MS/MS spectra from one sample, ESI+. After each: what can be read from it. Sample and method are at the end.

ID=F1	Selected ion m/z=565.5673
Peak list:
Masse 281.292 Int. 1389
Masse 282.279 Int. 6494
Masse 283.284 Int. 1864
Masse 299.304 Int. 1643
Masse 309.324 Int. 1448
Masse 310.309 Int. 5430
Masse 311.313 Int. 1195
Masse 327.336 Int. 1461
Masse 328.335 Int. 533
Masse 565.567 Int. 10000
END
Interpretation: [M+H]+ of C36H72N2O2; a weak lead is N-[2-(hexadecanoylamino)ethyl]octadecanamide, CCCCCCCCCCCCCCCCCC(=O)NCCNC(=O)CCCCCCCCCCCCCCC or something close to it. This scan alone may not settle the call. RT = 8.8 min.
Structure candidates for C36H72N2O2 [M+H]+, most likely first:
N-[2-(hexadecanoylamino)ethyl]octadecanamide, CCCCCCCCCCCCCCCCCC(=O)NCCNC(=O)CCCCCCCCCCCCCCC 69%
none of these 31%

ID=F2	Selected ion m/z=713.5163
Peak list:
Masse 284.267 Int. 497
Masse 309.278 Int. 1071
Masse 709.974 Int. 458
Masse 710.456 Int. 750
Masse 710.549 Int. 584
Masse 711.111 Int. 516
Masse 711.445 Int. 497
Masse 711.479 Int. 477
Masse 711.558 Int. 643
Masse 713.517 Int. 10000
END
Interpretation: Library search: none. Formula: undetermined. RT = 8.8 min

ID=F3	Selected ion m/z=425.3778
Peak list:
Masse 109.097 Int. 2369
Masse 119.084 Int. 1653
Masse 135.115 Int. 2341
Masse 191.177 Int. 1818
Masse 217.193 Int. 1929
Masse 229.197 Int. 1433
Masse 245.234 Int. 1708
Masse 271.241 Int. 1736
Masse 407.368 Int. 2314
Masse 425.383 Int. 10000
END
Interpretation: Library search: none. Formula: undetermined. RT = 8.8 min

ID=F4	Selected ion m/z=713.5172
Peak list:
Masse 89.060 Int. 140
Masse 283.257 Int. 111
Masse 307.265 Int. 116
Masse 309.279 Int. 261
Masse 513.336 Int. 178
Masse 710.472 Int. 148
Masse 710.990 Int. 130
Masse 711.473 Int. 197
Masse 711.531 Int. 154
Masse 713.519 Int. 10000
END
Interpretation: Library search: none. Formula: undetermined. Fragments with one fitting formula: 89.060 C4H9O2+. Commonly read as 89.060 (polyethylene glycol unit), though other structures fit. RT = 8.8 min

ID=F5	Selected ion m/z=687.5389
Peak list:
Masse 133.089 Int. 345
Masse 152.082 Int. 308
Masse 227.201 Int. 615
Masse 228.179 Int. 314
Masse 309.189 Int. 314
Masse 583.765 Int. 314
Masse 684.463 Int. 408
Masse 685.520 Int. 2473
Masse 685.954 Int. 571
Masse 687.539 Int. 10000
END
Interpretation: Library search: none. Formula: undetermined. RT = 8.8 min

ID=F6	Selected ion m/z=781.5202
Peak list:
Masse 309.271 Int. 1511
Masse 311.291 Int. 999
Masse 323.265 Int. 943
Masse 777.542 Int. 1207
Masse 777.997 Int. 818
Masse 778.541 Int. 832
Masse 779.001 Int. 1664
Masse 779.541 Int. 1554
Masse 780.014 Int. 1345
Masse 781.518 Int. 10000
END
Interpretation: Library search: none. Formula: undetermined. RT = 8.9 min

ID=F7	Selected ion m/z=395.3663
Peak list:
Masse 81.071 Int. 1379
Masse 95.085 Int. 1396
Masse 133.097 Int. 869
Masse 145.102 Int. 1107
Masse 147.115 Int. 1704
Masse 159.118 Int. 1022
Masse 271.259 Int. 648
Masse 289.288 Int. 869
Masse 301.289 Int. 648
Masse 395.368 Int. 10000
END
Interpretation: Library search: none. Formula: undetermined. Fragments with one fitting formula: 133.097 C5H13N2O2+, 95.085 C7H11+. RT = 8.9 min

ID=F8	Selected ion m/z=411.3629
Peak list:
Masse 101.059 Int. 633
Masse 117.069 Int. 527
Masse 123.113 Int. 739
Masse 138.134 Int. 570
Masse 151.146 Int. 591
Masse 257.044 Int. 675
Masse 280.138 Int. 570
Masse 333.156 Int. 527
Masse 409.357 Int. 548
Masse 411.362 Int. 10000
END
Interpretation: Ion formula C29H47O+; adduct and structure open. This scan alone may not settle the call. RT = 9.0 min

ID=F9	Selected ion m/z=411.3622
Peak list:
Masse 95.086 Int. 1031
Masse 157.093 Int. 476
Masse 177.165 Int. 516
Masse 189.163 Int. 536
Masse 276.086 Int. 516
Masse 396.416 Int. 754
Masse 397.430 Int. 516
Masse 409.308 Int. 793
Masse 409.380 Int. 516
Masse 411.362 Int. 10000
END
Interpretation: Tentative composition C29H47O+. RT = 9.0 min

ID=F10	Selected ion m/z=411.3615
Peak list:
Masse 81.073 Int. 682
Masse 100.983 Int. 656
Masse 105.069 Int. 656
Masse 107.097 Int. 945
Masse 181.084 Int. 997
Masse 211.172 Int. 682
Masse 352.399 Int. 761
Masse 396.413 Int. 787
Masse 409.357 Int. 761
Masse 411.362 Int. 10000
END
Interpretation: Ion formula C29H47O+; adduct and structure open. This scan alone may not settle the call. RT = 9.0 min

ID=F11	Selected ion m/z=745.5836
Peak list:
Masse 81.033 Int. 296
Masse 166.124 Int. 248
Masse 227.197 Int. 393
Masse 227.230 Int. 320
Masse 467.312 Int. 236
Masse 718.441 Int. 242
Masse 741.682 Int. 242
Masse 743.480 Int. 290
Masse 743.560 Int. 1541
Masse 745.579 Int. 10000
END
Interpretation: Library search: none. Formula: undetermined. Fragments with one fitting formula: 81.033 C5H5O+. RT = 9.0 min

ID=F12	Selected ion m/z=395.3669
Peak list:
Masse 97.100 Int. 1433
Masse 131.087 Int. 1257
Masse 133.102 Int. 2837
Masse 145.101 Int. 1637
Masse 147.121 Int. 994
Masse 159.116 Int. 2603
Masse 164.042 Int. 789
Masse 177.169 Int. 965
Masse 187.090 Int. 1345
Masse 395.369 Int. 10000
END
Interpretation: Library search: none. Formula: undetermined. Fragments with one fitting formula: 159.116 C12H15+, 145.101 C11H13+. RT = 9.1 min

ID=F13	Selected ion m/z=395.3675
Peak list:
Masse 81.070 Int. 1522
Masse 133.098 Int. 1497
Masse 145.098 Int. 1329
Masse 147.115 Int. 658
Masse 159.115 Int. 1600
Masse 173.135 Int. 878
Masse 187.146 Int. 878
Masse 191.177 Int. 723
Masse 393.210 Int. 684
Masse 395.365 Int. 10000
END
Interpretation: Tentative composition C29H47+. RT = 9.1 min

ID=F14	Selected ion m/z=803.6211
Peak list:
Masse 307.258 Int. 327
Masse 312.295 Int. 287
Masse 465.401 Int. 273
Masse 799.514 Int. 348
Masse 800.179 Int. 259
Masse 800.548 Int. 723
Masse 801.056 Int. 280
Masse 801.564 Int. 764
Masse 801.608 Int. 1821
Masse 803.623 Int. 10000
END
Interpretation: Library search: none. Formula: undetermined. RT = 9.2 min

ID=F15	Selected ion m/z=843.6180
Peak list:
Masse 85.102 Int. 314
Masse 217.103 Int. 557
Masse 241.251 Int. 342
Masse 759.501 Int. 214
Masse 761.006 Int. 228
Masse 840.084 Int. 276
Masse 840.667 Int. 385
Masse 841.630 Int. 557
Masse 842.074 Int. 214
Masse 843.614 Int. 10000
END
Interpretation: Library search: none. Formula: undetermined. Fragments with one fitting formula: 85.102 C6H13+. RT = 9.4 min

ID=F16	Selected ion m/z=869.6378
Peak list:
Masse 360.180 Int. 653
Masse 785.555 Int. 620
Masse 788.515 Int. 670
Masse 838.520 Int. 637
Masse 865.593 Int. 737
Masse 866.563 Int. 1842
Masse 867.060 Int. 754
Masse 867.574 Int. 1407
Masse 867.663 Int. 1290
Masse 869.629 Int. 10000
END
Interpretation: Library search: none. Formula: undetermined. RT = 9.5 min

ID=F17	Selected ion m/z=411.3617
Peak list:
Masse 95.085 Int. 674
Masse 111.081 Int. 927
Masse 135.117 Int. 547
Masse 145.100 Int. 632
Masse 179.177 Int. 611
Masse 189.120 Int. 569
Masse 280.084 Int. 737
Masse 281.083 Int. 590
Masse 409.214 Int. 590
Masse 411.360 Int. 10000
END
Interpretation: Tentative composition C29H47O+. RT = 9.5 min

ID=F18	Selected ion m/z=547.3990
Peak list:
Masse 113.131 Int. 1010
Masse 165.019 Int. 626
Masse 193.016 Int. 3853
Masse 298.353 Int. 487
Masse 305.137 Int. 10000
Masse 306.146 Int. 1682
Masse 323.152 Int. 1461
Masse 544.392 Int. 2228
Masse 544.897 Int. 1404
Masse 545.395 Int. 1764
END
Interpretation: C33H55O6+; most likely C33H54O6 as [M+H]+. No structure assigned. This scan alone may not settle the call. RT = 9.6 min.
Structure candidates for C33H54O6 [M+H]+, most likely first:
trioctyl benzene-1,2,4-tricarboxylate, CCCCCCCCOC(=O)c1ccc(C(=O)OCCCCCCCC)c(C(=O)OCCCCCCCC)c1 28%
Tris(2-ethylhexyl)trimellitate, CCCCC(CC)COC(=O)c1ccc(C(=O)OCC(CC)CCCC)c(C(=O)OCC(CC)CCCC)c1 27%
none of these 45%

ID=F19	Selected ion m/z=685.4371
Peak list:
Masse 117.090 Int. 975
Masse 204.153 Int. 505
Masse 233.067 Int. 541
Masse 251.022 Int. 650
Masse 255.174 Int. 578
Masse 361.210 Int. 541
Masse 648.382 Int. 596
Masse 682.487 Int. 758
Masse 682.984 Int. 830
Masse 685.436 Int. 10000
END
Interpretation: Ion formula C42H63NaO4P+; adduct and structure open. This ion alone may not settle the call. RT = 10.0 min

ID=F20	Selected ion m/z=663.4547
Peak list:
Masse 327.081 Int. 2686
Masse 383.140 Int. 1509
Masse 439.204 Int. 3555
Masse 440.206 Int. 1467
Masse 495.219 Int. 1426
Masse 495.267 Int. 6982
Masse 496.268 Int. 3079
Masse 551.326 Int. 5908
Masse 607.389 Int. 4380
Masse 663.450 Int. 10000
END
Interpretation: Ion formula C42H64O4P+; adduct and structure open. RT = 10.0 min

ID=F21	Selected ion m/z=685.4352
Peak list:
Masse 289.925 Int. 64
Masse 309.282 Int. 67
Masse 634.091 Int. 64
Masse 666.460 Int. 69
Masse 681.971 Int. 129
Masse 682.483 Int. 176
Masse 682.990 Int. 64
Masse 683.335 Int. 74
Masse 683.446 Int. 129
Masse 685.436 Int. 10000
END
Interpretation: Ion formula C42H63NaO4P+; adduct and structure open. This ion alone may not settle the call. RT = 10.0 min

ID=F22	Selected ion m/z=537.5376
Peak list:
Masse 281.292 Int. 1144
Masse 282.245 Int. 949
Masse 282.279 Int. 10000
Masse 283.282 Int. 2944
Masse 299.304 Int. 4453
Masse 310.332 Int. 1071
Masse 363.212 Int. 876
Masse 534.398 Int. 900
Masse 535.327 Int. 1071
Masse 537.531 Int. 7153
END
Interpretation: [M+H]+ of C34H68N2O2; a weak lead is N-[2-(hexadecanoylamino)ethyl]hexadecanamide, CCCCCCCCCCCCCCCC(=O)NCCNC(=O)CCCCCCCCCCCCCCC or something close to it. This scan alone may not settle the call. RT = 10.3 min.
Structure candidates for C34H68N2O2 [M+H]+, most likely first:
N-[2-(hexadecanoylamino)ethyl]hexadecanamide, CCCCCCCCCCCCCCCC(=O)NCCNC(=O)CCCCCCCCCCCCCCC 57%
none of these 43%

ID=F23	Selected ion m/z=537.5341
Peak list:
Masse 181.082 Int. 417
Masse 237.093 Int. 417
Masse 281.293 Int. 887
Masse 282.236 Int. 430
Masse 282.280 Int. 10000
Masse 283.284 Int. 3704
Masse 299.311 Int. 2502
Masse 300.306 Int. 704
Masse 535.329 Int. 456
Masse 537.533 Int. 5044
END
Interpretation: Ion formula C34H69N2O2+; adduct and structure open. This scan alone may not settle the call. RT = 10.3 min

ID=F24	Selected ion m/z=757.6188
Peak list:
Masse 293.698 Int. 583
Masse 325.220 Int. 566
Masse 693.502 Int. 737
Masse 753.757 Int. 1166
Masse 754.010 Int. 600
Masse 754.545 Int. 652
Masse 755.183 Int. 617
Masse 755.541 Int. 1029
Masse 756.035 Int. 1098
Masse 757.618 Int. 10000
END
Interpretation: Tentative composition C43H86N2O6P+. This scan alone may not settle the call. RT = 10.3 min

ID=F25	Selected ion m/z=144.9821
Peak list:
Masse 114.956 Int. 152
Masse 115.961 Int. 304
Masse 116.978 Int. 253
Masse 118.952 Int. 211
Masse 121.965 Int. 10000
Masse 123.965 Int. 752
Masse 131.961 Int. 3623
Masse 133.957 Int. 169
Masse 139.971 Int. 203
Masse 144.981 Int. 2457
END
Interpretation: Likely inorganic or metal-containing ion. RT = 10.5 min
